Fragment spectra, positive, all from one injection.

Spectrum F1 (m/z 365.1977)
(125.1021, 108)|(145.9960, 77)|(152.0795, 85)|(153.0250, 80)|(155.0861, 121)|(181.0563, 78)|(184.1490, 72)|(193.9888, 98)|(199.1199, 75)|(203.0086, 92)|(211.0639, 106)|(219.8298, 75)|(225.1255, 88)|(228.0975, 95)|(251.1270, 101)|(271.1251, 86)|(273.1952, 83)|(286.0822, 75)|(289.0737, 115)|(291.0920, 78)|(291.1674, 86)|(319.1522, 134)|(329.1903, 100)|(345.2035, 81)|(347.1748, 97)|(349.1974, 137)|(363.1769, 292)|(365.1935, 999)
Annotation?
Ion formula probably C18H30NaO6+. This scan alone may not settle the call. Eluted at 171 s.

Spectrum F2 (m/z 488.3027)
(178.0960, 76)|(178.9762, 65)|(185.0603, 67) [C12H9O2+]|(213.0692, 70)|(229.0724, 74) [C10H13O6+]|(235.1546, 73) [C11H23O5+]|(240.1155, 71)|(241.0724, 120) [C11H13O6+]|(244.0822, 76) [C10H14NO6+]|(249.0699, 68)|(264.0412, 80)|(265.1256, 73)|(283.0808, 79)|(291.0893, 67)|(325.0473, 76)|(327.1209, 79)|(340.1893, 67) [C19H27NNaO3+]|(376.2445, 68)|(386.9902, 95)|(391.0293, 68)|(399.1148, 74)|(413.1560, 68)|(413.2653, 132) [C24H38NaO4+]|(445.2026, 68)|(453.2297, 74)|(467.7756, 79)|(470.2953, 80)|(488.2987, 999) [precursor]
What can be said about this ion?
Ion formula probably C26H43NNaO6+. This scan alone may not settle the call. Eluted at 182 s.

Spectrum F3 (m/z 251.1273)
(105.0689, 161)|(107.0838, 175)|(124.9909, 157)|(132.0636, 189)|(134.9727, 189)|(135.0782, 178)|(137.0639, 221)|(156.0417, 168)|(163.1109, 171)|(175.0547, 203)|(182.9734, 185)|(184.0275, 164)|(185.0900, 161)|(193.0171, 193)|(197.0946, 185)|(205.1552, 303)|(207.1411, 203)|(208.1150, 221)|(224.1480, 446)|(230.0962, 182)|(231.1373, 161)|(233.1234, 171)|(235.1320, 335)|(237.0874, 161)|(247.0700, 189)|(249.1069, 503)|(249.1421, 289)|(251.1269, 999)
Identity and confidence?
Ion formula probably C12H20NaO4+. This scan alone may not settle the call. Some main peaks are unassigned, so the spectrum may be mixed. Eluted at 183 s.

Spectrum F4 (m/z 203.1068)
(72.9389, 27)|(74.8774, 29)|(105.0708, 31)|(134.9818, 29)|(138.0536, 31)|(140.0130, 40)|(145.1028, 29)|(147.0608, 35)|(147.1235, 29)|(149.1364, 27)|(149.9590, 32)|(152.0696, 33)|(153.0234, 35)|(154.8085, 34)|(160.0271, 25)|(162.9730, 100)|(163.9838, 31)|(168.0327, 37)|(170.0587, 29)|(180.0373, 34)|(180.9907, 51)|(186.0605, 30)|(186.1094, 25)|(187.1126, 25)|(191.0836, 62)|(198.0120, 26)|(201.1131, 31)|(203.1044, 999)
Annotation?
Ion formula probably C11H16NaO2+. Another ion of the same compound would help confirm this. Eluted at 194 s.

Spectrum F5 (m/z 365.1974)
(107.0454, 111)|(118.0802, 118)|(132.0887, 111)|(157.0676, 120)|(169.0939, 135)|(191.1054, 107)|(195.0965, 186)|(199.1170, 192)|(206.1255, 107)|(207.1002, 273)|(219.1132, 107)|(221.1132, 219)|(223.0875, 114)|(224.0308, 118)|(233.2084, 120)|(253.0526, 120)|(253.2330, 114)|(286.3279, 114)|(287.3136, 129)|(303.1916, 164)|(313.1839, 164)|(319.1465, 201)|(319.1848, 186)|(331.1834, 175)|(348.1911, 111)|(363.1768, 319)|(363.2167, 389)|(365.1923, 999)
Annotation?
Ion formula probably C18H30NaO6+. This scan alone may not settle the call. Eluted at 197 s.

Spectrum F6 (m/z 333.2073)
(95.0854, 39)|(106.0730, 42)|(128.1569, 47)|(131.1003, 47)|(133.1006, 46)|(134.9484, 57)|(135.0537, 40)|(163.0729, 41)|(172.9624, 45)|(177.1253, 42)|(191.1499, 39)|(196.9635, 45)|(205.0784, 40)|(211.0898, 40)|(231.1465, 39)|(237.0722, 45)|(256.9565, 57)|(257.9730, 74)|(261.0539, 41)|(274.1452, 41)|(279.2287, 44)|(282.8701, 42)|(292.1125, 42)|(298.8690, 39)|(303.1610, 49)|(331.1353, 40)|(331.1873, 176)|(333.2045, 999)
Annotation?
Ion formula probably C20H29O4+. This scan alone may not settle the call. Eluted at 204 s.

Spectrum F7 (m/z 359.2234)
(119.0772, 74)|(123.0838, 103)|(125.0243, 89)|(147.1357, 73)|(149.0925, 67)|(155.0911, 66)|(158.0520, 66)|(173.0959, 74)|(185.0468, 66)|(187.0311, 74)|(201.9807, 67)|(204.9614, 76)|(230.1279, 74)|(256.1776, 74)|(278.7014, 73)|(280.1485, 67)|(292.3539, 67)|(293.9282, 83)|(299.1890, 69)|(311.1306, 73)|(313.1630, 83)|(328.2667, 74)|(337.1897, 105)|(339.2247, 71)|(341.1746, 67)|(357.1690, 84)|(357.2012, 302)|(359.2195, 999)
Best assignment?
Ion formula probably C22H31O4+. This scan alone may not settle the call. Eluted at 211 s.

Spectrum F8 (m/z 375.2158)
(119.0859, 92) [C9H11+]|(121.1011, 105) [C9H13+]|(145.1196, 78)|(148.0957, 105)|(149.9713, 99)|(159.0820, 86) [C11H11O+]|(161.1344, 76)|(181.1179, 101)|(207.1211, 78) [C9H19O5+]|(220.9377, 99)|(247.0311, 82)|(251.1346, 99)|(253.8987, 86)|(266.0533, 84)|(276.9498, 93)|(295.0791, 88)|(297.1667, 999) [C16H25O5+]|(298.1756, 339)|(301.0749, 97)|(312.1740, 99)|(331.1577, 86) [C19H23O5+]|(339.1110, 78)|(341.2179, 90)|(343.2281, 132)|(360.1490, 80)|(373.0626, 86)|(373.2003, 130)|(375.2133, 198) [precursor]
What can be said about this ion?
Ion formula probably C22H31O5+. This scan alone may not settle the call. Eluted at 215 s.

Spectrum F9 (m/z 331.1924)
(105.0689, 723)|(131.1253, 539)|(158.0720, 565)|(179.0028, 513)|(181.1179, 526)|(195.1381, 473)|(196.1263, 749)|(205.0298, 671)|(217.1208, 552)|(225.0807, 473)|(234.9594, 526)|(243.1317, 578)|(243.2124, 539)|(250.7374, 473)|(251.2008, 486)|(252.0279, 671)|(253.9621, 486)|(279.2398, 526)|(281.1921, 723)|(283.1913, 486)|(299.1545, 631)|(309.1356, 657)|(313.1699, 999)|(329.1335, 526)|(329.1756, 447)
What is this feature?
Ion formula probably C20H27O4+. This scan alone may not settle the call. Eluted at 227 s.

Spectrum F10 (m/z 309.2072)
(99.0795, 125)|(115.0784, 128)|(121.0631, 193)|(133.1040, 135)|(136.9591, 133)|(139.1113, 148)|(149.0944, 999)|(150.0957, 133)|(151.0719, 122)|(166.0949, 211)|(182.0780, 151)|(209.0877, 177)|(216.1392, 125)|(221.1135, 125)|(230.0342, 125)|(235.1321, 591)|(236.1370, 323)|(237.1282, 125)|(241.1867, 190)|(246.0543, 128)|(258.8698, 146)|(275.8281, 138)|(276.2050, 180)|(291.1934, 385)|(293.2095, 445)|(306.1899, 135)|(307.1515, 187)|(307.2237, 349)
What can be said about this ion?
Ion formula probably C18H29O4+. Eluted at 292 s.

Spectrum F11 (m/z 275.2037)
(95.0858, 82) [C7H11+]|(105.0695, 77) [C8H9+]|(107.0864, 62) [C8H11+]|(108.0953, 76)|(119.0858, 283) [C9H11+]|(121.1045, 189)|(131.0831, 73)|(133.0992, 207) [C10H13+]|(135.1160, 192) [C10H15+]|(145.1021, 68) [C11H13+]|(149.1308, 159) [C11H17+]|(159.1186, 71) [C12H15+]|(163.1503, 56)|(171.1177, 71) [C13H15+]|(173.1311, 146) [C13H17+]|(195.0686, 65)|(199.1480, 71) [C15H19+]|(203.1431, 74) [C14H19O+]|(217.1968, 61) [C16H25+]|(219.1744, 119) [C15H23O+]|(235.0980, 73)|(239.1850, 65)|(243.0635, 55)|(257.1860, 62)|(258.2032, 77)|(259.2069, 71)|(273.1257, 64)|(275.2016, 999) [precursor]
Identity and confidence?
Ion formula probably C18H27O2+. This scan alone may not settle the call. Eluted at 298 s.

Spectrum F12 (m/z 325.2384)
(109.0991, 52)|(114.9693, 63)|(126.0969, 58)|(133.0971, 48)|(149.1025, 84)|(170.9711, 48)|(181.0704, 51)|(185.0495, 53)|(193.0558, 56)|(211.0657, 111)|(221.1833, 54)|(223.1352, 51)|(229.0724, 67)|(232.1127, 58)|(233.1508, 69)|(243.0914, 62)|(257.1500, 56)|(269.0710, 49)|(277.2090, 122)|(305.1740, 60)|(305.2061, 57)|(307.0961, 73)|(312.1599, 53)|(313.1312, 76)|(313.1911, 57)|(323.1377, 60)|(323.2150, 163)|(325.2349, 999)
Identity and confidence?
Ion formula probably C17H34NaO4+. Another ion of the same compound would help confirm this. Eluted at 298 s.

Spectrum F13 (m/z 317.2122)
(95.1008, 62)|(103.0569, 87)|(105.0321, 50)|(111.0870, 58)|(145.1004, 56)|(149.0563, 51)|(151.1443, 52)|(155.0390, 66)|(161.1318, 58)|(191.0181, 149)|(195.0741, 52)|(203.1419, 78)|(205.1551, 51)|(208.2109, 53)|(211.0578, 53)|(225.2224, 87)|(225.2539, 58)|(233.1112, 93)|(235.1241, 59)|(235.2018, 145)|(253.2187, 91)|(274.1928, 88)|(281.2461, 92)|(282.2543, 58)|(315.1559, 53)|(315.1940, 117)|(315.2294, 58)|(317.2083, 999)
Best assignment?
Ion formula probably C20H29O3+. This scan alone may not settle the call. Eluted at 347 s.

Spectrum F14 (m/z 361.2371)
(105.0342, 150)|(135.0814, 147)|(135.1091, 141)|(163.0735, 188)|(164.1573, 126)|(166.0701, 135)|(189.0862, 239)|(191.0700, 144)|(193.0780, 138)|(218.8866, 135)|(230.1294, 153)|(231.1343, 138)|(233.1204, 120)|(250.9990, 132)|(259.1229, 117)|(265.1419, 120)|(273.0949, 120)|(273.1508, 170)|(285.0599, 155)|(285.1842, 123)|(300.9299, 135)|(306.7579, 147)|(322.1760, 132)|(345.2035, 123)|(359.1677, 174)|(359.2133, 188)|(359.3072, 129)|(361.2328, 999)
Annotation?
Ion formula probably C22H33O4+. This scan alone may not settle the call. Some main peaks are unassigned, so the spectrum may be mixed. Eluted at 353 s.

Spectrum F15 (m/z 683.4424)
(153.1442, 576)|(165.0894, 435)|(176.0806, 576)|(281.1021, 458)|(292.1532, 458)|(295.8352, 458)|(327.1751, 540)|(331.1759, 505)|(341.2070, 517)|(347.2367, 458)|(353.1658, 446)|(359.2168, 517) [C20H32NaO4+]|(361.2407, 599) [C22H33O4+]|(371.1618, 999)|(372.1636, 493)|(373.0320, 540)|(385.2267, 529)|(413.1967, 470) [C17H33O11+]|(429.1577, 458)|(457.8045, 517)|(469.3309, 482)|(503.7287, 623)|(515.2014, 564)|(528.9478, 552)|(565.1199, 482)|(598.3237, 482)|(618.0189, 446)|(624.2388, 482)
Best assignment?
Ion formula probably C35H64NaO11+. Another ion of the same compound would help confirm this. Eluted at 373 s.

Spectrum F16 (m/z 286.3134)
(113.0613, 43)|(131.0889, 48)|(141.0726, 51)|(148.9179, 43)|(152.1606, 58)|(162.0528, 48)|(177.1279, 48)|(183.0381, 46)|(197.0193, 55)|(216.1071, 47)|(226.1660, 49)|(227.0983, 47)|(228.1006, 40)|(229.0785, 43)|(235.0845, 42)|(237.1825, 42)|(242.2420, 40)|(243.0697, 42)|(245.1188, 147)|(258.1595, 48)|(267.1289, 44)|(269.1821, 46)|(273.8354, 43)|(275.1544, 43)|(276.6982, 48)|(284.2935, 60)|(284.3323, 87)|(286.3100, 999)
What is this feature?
Ion formula probably C18H40NO+. This scan alone may not settle the call. Eluted at 377 s.

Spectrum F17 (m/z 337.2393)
(133.1017, 24)|(137.0547, 40)|(148.0854, 39)|(149.0942, 265) [C10H13O+]|(151.0752, 40) [C9H11O2+]|(159.1222, 29)|(162.0984, 26)|(165.0898, 23)|(193.1197, 31)|(194.1259, 50)|(205.1610, 24)|(212.1465, 29)|(223.1301, 56) [C13H19O3+]|(235.1314, 999) [C14H19O3+]|(236.1332, 125)|(251.1000, 24)|(258.2779, 52)|(263.0752, 25)|(263.1621, 32)|(273.1864, 34)|(277.1387, 29)|(278.2480, 31)|(279.2348, 25)|(289.1448, 29)|(290.7296, 24)|(296.2585, 57)|(319.2249, 67) [C20H31O3+]|(337.2360, 852) [precursor]
What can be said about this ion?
Ion formula probably C20H33O4+. This scan alone may not settle the call. Eluted at 379 s.

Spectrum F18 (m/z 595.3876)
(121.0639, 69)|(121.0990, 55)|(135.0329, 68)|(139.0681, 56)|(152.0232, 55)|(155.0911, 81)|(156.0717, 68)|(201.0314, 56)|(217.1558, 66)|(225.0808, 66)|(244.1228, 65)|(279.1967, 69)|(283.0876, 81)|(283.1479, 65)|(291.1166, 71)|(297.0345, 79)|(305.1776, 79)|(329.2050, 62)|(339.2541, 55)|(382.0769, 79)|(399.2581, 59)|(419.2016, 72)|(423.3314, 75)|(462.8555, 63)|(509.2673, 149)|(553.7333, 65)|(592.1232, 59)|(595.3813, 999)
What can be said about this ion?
Ion formula probably C31H56NaO9+. Another ion of the same compound would help confirm this. Eluted at 379 s.

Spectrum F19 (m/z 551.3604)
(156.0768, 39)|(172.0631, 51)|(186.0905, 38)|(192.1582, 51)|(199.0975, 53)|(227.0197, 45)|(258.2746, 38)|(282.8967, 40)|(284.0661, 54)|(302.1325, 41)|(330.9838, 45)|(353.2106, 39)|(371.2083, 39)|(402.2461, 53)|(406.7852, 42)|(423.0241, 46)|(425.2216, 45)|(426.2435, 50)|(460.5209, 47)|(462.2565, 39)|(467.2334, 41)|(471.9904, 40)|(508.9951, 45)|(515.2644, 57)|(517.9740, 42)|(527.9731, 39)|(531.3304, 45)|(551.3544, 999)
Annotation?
Ion formula probably C29H52NaO8+. Another ion of the same compound would help confirm this. Eluted at 382 s.

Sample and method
Species: Cyanobacteria
MS platform: maXis
Preparation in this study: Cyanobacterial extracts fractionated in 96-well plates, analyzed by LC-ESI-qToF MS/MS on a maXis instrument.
Method: LC-ESI-qToF MS/MS, maXis
Data set: Cyanobacteria
Repository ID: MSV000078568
